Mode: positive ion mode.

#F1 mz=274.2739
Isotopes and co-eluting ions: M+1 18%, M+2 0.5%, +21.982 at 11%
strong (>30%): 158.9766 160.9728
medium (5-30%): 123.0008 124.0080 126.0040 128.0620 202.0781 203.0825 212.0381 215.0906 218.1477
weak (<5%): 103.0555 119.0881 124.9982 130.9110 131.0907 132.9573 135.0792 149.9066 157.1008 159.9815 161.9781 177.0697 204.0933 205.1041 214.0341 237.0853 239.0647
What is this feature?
Tentative composition C16H36NO2+. Much of the strong signal is not assigned to this ion. Elutes at 7.4 min. Collision energy 15.

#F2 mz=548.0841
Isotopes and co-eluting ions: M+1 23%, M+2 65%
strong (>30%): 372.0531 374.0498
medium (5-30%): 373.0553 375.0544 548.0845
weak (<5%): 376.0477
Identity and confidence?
Mass differences fit C6H8O6 to 372.0531. Candidate ion formulas, none certain: C27H18NO12+ (score 0.15, explains 92%); C18H27ClNO14S+ (score 0.09, explains 97%). Elutes at 7.7 min. Collision energy 15.

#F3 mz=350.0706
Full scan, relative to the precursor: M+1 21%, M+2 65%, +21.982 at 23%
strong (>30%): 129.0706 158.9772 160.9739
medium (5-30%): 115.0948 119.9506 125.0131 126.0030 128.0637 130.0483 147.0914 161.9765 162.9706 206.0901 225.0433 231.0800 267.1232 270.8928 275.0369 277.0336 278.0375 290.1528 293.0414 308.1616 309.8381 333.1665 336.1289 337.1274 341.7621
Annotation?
Mass differences fit C2H5NO2 to 275.0369. Fragment formulas: 158.9772 C7H5Cl2+, 129.0706 C10H9+. Tentative composition C18H18Cl2NO2+. Confidence 0.81. Elutes at 7.7 min. Collision energy 15.

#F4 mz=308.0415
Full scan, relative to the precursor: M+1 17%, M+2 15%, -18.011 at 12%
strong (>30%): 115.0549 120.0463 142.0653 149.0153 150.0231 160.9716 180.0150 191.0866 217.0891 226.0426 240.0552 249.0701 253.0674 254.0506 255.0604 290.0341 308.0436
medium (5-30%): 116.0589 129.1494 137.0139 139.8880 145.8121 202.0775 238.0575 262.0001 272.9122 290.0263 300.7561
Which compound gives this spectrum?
Mass differences fit C2H6O to 262.0001. Fragments with one fitting formula: 142.0653 C10H8N+, 115.0549 C9H7+. Elutes at 8.0 min. Collision energy 15.

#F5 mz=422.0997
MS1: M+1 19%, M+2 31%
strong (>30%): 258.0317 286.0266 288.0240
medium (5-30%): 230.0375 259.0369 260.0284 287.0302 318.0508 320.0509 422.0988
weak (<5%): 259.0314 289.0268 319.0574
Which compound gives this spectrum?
Main product ions: 320.0509 C12H15ClNO7+, 286.0266 C15H9ClNO3+, 258.0317 C14H9ClNO2+, 230.0375 C13H9ClNO+. [M+H]+ of C20H20ClNO7, probably O-Des[2-aminoethyl]-O-carboxymethyl dehydroamlodipine, CCOC(=O)c1c(COCC(=O)O)nc(C)c(C(=O)OC)c1-c1ccccc1Cl. Confidence 0.88. Elutes at 7.4 min. Collision energy 15.
Ranked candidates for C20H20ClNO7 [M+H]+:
  0.88 O-Des[2-aminoethyl]-O-carboxymethyl dehydroamlodipine, CCOC(=O)c1c(COCC(=O)O)nc(C)c(C(=O)OC)c1-c1ccccc1Cl
  0.12 something else

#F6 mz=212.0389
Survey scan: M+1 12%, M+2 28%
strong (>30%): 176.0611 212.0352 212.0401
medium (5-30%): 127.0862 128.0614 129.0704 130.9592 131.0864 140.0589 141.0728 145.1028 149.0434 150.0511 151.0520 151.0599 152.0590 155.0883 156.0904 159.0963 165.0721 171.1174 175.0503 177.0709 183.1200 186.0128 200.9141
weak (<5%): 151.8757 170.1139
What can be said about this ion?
No confident match or formula. Elutes at 7.2 min. Collision energy 15.

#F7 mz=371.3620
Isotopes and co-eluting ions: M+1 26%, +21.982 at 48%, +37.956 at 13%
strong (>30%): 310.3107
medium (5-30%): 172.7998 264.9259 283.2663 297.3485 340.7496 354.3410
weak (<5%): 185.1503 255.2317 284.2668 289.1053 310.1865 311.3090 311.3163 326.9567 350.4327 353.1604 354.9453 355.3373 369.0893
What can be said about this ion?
Tentative composition C22H47N2O2+. Confidence 0.89. Elutes at 8.5 min. Collision energy 15.

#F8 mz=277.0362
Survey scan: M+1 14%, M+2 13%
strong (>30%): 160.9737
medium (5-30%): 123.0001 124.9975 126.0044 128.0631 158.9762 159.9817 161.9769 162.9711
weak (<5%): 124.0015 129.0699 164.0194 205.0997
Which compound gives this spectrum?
Reads as inorganic or metal-containing ion. Confidence 0.80. Elutes at 7.5 min. Collision energy 15.

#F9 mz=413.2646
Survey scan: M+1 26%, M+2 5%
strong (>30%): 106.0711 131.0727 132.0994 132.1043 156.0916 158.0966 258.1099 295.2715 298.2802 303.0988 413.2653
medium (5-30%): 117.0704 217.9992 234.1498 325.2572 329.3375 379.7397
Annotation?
Fragments with one fitting formula: 158.0966 C11H12N+, 117.0704 C9H9+. Elutes at 8.4 min. Collision energy 15.

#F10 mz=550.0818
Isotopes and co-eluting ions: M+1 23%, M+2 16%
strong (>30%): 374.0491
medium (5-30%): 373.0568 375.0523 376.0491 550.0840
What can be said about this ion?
Mass differences fit C6H8O6 to 374.0491. Candidate ion formulas, none certain: C23H20NO15+ (score 0.21, explains 66%). Elutes at 7.7 min. Collision energy 15.

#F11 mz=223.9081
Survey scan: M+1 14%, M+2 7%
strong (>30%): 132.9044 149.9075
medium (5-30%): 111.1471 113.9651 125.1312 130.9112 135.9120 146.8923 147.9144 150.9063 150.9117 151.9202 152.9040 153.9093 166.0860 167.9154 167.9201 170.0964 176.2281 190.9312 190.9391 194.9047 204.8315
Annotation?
Reads as inorganic or metal-containing ion. A better scan would help confirm this. Confidence 0.78. Elutes at 15.0 min. Collision energy 15.

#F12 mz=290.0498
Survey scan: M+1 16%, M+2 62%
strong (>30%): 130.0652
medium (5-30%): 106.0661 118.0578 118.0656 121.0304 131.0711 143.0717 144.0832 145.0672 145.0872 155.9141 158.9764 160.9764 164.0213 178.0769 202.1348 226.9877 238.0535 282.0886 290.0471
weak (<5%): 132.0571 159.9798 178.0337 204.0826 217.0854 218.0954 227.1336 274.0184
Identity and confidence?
Fragments with one fitting formula: 130.0652 C9H8N+, 118.0656 C8H8N+, 106.0661 C7H8N+. Commonly read as 130.0652 (indole methylene), though other structures fit. Elutes at 8.9 min. Collision energy 15.

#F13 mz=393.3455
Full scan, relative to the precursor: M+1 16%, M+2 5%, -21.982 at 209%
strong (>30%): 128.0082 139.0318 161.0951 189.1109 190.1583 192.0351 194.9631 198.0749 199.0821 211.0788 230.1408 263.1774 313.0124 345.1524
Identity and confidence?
Tentative composition C22H46N2NaO2+. Another ion of the same compound would help confirm this. Much of the strong signal is not assigned to this ion. Elutes at 8.5 min. Collision energy 15.

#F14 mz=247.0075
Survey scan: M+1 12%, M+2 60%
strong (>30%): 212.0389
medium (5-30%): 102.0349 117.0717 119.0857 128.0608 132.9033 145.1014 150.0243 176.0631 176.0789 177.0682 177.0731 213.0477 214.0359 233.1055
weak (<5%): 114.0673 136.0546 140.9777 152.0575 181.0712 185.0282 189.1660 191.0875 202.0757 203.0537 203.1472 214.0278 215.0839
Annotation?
Candidate ion formulas, none certain: C14H9Cl2+ (score 0.10, explains 33%). Elutes at 7.2 min. Collision energy 15.

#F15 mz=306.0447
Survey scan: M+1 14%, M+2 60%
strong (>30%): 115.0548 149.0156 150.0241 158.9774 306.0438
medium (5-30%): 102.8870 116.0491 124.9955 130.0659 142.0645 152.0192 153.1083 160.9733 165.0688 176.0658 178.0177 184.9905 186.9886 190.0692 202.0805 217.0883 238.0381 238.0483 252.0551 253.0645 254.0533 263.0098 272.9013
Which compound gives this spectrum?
Fragments with one fitting formula: 130.0659 C9H8N+, 115.0548 C9H7+. Elutes at 8.7 min. Collision energy 15.

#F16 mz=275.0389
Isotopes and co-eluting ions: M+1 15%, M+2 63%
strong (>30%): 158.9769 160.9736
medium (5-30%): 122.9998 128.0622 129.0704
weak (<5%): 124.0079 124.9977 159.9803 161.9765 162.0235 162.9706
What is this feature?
Assigned ions: 158.9769 C7H5Cl2+, 122.9998 C7H4Cl+. Tentative composition C16H13Cl2+. Confidence 0.65. Elutes at 7.2 min. Collision energy 15.

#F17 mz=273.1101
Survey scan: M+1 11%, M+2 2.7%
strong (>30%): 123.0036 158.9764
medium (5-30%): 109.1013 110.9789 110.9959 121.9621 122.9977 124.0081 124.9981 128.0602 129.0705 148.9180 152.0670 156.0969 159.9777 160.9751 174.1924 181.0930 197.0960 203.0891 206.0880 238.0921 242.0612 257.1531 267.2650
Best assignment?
Fragments with one fitting formula: 129.0705 C10H9+, 109.1013 C8H13+. Elutes at 8.3 min. Collision energy 15.

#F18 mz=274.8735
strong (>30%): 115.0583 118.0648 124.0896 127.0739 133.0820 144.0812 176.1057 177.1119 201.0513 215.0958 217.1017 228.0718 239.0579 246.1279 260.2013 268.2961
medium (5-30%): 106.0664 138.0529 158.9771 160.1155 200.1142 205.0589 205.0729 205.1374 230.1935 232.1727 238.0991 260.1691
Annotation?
Not annotated. Elutes at 13.4 min. Collision energy 15.

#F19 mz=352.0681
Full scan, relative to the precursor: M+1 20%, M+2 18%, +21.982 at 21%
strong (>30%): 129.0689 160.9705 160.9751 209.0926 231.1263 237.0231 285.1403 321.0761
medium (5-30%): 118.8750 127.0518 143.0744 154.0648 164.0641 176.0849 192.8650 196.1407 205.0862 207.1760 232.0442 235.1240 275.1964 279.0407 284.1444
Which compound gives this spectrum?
Tentative composition C18H18Cl2NO2+. What was isolated is the M+2 isotope of that ion. Elutes at 7.7 min. Collision energy 15.

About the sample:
Mass spectrometer: Waters SYNAPT G2-S
